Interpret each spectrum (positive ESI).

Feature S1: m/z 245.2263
81.0706:8[C6H9+ loss of C12H20] 95.0860:12[C7H11+ loss of C11H18] 100.0924:5 105.0707:7[C8H9+ loss of C10H20] 109.1019:5[C8H13+ loss of C10H16] 119.0858:9[C9H11+ loss of C9H18] 121.1016:8[C9H13+ loss of C9H16] 131.9742:8 133.1016:10[C10H13+ loss of C8H16] 135.1171:9[C10H15+ loss of C8H14] 147.1170:14[C11H15+ loss of C7H14] 161.1327:16[C12H17+ loss of C6H12] 163.1484:8[C12H19+ loss of C6H10] 175.1482:18[C13H19+ loss of C5H10] 189.1640:7[C14H21+ loss of C4H8] 192.1477:5 215.8364:6 221.9051:19 221.9313:22 221.9463:5 226.9538:7 245.2265:100[precursor]
Result: Ion formula C18H29+; adduct and structure open. Another ion of the same compound would help confirm this. Confidence 0.96. Elutes at 0.5 min.

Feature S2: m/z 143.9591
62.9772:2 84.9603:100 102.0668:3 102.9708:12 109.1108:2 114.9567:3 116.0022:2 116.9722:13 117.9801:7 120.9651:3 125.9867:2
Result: Likely inorganic or metal-containing ion. Confidence 0.80. Elutes at 0.3 min.

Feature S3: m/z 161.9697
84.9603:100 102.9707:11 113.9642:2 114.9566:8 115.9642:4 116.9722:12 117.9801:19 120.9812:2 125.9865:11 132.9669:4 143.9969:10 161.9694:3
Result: Likely inorganic or metal-containing ion. Confidence 0.80. Elutes at 1.1 min.

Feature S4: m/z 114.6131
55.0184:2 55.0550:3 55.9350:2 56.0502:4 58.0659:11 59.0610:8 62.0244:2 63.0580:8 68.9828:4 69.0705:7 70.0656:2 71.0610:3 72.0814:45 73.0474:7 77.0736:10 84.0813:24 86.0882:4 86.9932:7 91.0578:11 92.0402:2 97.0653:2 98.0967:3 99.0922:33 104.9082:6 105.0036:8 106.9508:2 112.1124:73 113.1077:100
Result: No confident formula. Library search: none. Elutes at 2.7 min.

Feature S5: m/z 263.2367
57.0706:5[C4H9+] 67.0549:14[C5H7+ loss of C13H24O] 69.0706:5[C5H9+ loss of C13H22O] 71.0862:4[C5H11+ loss of C13H20O] 81.0704:22[C6H9+ loss of C12H22O] 83.0860:4[C6H11+ loss of C12H20O] 84.9994:4 93.0704:6[C7H9+ loss of C11H22O] 95.0861:30[C7H11+ loss of C11H20O] 97.1017:5[C7H13+ loss of C11H18O] 99.0806:4[C6H11O+ loss of C12H20] 107.0860:6[C8H11+ loss of C10H20O] 109.1014:18[C8H13+ loss of C10H18O] 119.0855:4[C9H11+ loss of C9H20O] 121.1014:11[C9H13+ loss of C9H18O] 123.1170:15[C9H15+ loss of C9H16O] 133.1013:5[C10H13+ loss of C8H18O] 135.1167:7[C10H15+ loss of C8H16O] 147.1168:10[C11H15+ loss of C7H16O] 149.1324:6[C11H17+ loss of C7H14O] 161.1327:10[C12H17+ loss of C6H14O] 163.1481:9[C12H19+ loss of C6H12O] 165.1635:6[C12H21+ loss of C6H10O] 175.1480:7[C13H19+ loss of C5H12O] 189.1637:7[C14H21+ loss of C4H10O] 244.9358:24 245.2263:50[C18H29+ loss of H2O] 263.2368:100[precursor]
Result: Likely formula C18H32O2 ([M+H-H2O]+, ion C18H31O+). Likely class: Fatty Acyls. Confidence 0.79. Elutes at 2.0 min.

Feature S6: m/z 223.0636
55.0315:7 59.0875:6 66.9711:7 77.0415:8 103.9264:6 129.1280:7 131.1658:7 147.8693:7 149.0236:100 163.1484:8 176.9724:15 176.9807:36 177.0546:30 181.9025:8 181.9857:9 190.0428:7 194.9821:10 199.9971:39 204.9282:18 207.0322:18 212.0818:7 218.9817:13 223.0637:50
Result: No confident formula. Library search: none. Elutes at 1.6 min.

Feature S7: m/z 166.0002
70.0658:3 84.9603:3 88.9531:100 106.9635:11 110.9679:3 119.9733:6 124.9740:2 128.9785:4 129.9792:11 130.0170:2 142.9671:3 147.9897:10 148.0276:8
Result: Likely inorganic or metal-containing ion. Confidence 0.80. Elutes at 2.7 min.

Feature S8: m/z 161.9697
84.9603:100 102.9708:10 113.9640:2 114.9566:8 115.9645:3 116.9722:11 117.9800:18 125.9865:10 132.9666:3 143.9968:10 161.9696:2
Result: Likely inorganic or metal-containing ion. Confidence 0.80. Elutes at 1.7 min.

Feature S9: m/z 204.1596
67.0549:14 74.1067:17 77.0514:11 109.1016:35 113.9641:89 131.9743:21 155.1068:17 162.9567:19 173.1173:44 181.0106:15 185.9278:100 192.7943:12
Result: Mass differences fit CH5N to 173.1173. Fragments with one fitting formula: 173.1173 C9H17O3+. No confident formula. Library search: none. Elutes at 0.2 min.

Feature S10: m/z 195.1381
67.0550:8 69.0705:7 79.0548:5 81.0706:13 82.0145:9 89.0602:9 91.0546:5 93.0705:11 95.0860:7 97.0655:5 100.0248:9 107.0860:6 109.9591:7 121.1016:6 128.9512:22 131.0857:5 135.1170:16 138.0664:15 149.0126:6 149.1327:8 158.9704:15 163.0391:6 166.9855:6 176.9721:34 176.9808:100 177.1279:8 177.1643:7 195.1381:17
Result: Best ion formula, uncertain: C12H19O2+. Much of the strong signal is not assigned to this ion. Elutes at 0.7 min.

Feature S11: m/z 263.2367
57.0706:6[C4H9+] 67.0550:18[C5H7+ loss of C13H24O] 69.0705:7[C5H9+ loss of C13H22O] 81.0705:33[C6H9+ loss of C12H22O] 93.0703:9[C7H9+ loss of C11H22O] 95.0862:33[C7H11+ loss of C11H20O] 97.1017:7[C7H13+ loss of C11H18O] 107.0862:7[C8H11+ loss of C10H20O] 108.0466:6 109.1016:21[C8H13+ loss of C10H18O] 119.0859:13[C9H11+ loss of C9H20O] 121.1016:10[C9H13+ loss of C9H18O] 123.1173:11[C9H15+ loss of C9H16O] 133.1013:12[C10H13+ loss of C8H18O] 135.1171:10[C10H15+ loss of C8H16O] 147.1170:12[C11H15+ loss of C7H16O] 149.1327:14[C11H17+ loss of C7H14O] 151.1481:5[C11H19+ loss of C7H12O] 161.1322:9[C12H17+ loss of C6H14O] 163.1485:8[C12H19+ loss of C6H12O] 165.1644:9[C12H21+ loss of C6H10O] 175.1483:8[C13H19+ loss of C5H12O] 179.1800:5[C13H23+ loss of C5H8O] 189.1641:5[C14H21+ loss of C4H10O] 218.2584:9 244.9352:22 245.2265:58[C18H29+ loss of H2O] 263.2368:100[precursor]
Result: Likely formula C18H32O2 ([M+H-H2O]+, ion C18H31O+). Likely class: Fatty Acyls. Confidence 0.79. Elutes at 2.4 min.

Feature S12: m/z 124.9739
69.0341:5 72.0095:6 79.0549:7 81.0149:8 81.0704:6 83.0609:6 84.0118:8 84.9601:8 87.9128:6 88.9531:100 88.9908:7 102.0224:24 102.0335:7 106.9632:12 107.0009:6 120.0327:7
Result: Mass differences fit H2O to 106.9632, 2 H2O to 88.9531. No confident formula. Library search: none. Elutes at 2.6 min.

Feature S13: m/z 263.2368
57.0706:6[C4H9+] 67.0550:16[C5H7+ loss of C13H24O] 69.0706:6[C5H9+ loss of C13H22O] 79.0547:4[C6H7+ loss of C12H24O] 81.0705:26[C6H9+ loss of C12H22O] 83.0863:5[C6H11+ loss of C12H20O] 93.0704:7[C7H9+ loss of C11H22O] 95.0862:20[C7H11+ loss of C11H20O] 97.1019:6[C7H13+ loss of C11H18O] 107.0860:7[C8H11+ loss of C10H20O] 109.1015:19[C8H13+ loss of C10H18O] 119.0858:8[C9H11+ loss of C9H20O] 121.1016:9[C9H13+ loss of C9H18O] 123.1171:11[C9H15+ loss of C9H16O] 133.1013:10[C10H13+ loss of C8H18O] 135.1171:13[C10H15+ loss of C8H16O] 137.1323:5[C10H17+ loss of C8H14O] 147.1169:7[C11H15+ loss of C7H16O] 149.1327:11[C11H17+ loss of C7H14O] 161.1324:9[C12H17+ loss of C6H14O] 163.1480:8[C12H19+ loss of C6H12O] 165.1635:5[C12H21+ loss of C6H10O] 175.1481:10[C13H19+ loss of C5H12O] 189.1639:5[C14H21+ loss of C4H10O] 209.1975:4 244.9363:8 245.2263:53[C18H29+ loss of H2O] 263.2367:100[precursor]
Result: Ion formula C18H31O+; adduct and structure open. Likely class: Fatty Acyls. Confidence 1.00. Elutes at 1.1 min.

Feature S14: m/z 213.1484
57.0706:24[C4H9+ loss of C8H12O3] 67.0549:18[C5H7+ loss of C7H14O3] 69.0705:24[C5H9+ loss of C7H12O3] 71.0864:15[C5H11+ loss of C7H10O3] 79.0548:15[C6H7+ loss of C6H14O3] 81.0704:46[C6H9+ loss of C6H12O3] 83.0860:19[C6H11+ loss of C6H10O3] 84.9604:100 88.0763:39 93.0704:30[C7H9+ loss of C5H12O3] 95.0861:37[C7H11+ loss of C5H10O3] 99.0810:22[C6H11O+ loss of C6H10O2] 107.0858:30[C8H11+ loss of C4H10O3] 109.1018:20[C8H13+ loss of C4H8O3] 111.0806:14[C7H11O+ loss of C5H10O2] 121.1015:37[C9H13+ loss of C3H8O3] 125.0961:16[C8H13O+ loss of C4H8O2] 125.9865:36 135.1170:59[C10H15+ loss of C2H6O3] 143.9970:33 168.9745:20 177.1638:29 184.9696:38 194.9425:18 194.9531:30 194.9739:16 195.1020:17 195.1377:21[C12H19O2+ loss of H2O]
Result: Ion formula C12H21O3+; adduct and structure open. Confidence 1.00. Elutes at 1.2 min.

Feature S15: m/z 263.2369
55.0550:5[C4H7+] 67.0550:10[C5H7+ loss of C13H24O] 69.0707:5[C5H9+ loss of C13H22O] 81.0705:22[C6H9+ loss of C12H22O] 83.0862:7[C6H11+ loss of C12H20O] 91.0548:5[C7H7+ loss of C11H24O] 93.0705:5[C7H9+ loss of C11H22O] 95.0862:22[C7H11+ loss of C11H20O] 97.1018:5[C7H13+ loss of C11H18O] 107.0862:5[C8H11+ loss of C10H20O] 109.1018:20[C8H13+ loss of C10H18O] 119.0860:6[C9H11+ loss of C9H20O] 121.1016:10[C9H13+ loss of C9H18O] 123.1174:13[C9H15+ loss of C9H16O] 133.1014:12[C10H13+ loss of C8H18O] 135.1170:8[C10H15+ loss of C8H16O] 147.1170:11[C11H15+ loss of C7H16O] 149.1328:10[C11H17+ loss of C7H14O] 161.1327:11[C12H17+ loss of C6H14O] 163.1485:8[C12H19+ loss of C6H12O] 165.1640:5[C12H21+ loss of C6H10O] 167.0556:5 175.1486:9[C13H19+ loss of C5H12O] 189.1638:5[C14H21+ loss of C4H10O] 217.0525:5 244.9364:9 245.2266:46[C18H29+ loss of H2O] 263.2373:100[precursor]
Result: Ion formula C18H31O+; adduct and structure open. Likely class: Fatty Acyls. Confidence 1.00. Elutes at 0.1 min.

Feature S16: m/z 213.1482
55.0549:20[C4H7+ loss of C8H14O3] 57.0706:22[C4H9+ loss of C8H12O3] 67.0549:26[C5H7+ loss of C7H14O3] 69.0705:41[C5H9+ loss of C7H12O3] 71.0499:14[C4H7O+ loss of C8H14O2] 79.0547:15[C6H7+ loss of C6H14O3] 81.0704:35[C6H9+ loss of C6H12O3] 83.0860:19[C6H11+ loss of C6H10O3] 84.9604:100 85.0653:22[C5H9O+ loss of C7H12O2] 88.0762:25 93.0705:42[C7H9+ loss of C5H12O3] 95.0860:38[C7H11+ loss of C5H10O3] 97.0652:25[C6H9O+ loss of C6H12O2] 97.1015:21[C7H13+ loss of C5H8O3] 99.0808:16[C6H11O+ loss of C6H10O2] 107.0860:33[C8H11+ loss of C4H10O3] 109.1011:14[C8H13+ loss of C4H8O3] 121.1014:31[C9H13+ loss of C3H8O3] 125.9862:37 135.1167:45[C10H15+ loss of C2H6O3] 143.9969:34 168.9743:49 184.9693:48 194.9536:38 195.1384:20[C12H19O2+ loss of H2O]
Result: Ion formula C12H21O3+; adduct and structure open. Confidence 1.00. Elutes at 2.4 min.

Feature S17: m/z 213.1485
55.0550:21[C4H7+ loss of C8H14O3] 57.0706:16[C4H9+ loss of C8H12O3] 67.0549:35[C5H7+ loss of C7H14O3] 69.0705:39[C5H9+ loss of C7H12O3] 79.0549:25[C6H7+ loss of C6H14O3] 81.0706:68[C6H9+ loss of C6H12O3] 83.0861:24[C6H11+ loss of C6H10O3] 84.9604:100 85.0655:26[C5H9O+ loss of C7H12O2] 88.0762:37 93.0704:48[C7H9+ loss of C5H12O3] 95.0861:63[C7H11+ loss of C5H10O3] 97.0651:18[C6H9O+ loss of C6H12O2] 97.1017:21[C7H13+ loss of C5H8O3] 107.0861:33[C8H11+ loss of C4H10O3] 109.1015:20[C8H13+ loss of C4H8O3] 121.1015:39[C9H13+ loss of C3H8O3] 125.9866:38 135.1172:80[C10H15+ loss of C2H6O3] 143.9969:34 149.1329:19[C11H17+ loss of CH2O2 + H2O] 168.9747:26 177.1638:27 181.1223:23[C11H17O2+ loss of CH4O] 184.9694:25 194.9409:23 194.9541:18 195.1383:17[C12H19O2+ loss of H2O]
Result: Ion formula C12H21O3+; adduct and structure open. Confidence 1.00. Elutes at 0.5 min.

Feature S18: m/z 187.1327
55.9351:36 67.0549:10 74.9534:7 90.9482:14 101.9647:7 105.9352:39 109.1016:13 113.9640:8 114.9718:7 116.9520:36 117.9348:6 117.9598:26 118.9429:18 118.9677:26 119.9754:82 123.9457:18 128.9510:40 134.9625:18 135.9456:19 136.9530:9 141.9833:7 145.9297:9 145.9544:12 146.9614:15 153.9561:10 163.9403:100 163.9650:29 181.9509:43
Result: Likely inorganic or metal-containing ion. Confidence 0.80. Elutes at 1.5 min.

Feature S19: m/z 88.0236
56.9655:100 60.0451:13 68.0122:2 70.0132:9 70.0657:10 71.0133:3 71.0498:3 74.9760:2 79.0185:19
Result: No confident formula. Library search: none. Elutes at 2.7 min.

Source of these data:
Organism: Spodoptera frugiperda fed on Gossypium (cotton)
Mass spectrometer: Q Exactive
Preparation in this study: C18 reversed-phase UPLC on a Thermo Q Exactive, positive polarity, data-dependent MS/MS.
Sample metadata: method: C18 reversed phase UPLC, positive mode, Q Exactive; material: larval faeces
Title: Massive Cotton pos gutcontent faeces
Accession: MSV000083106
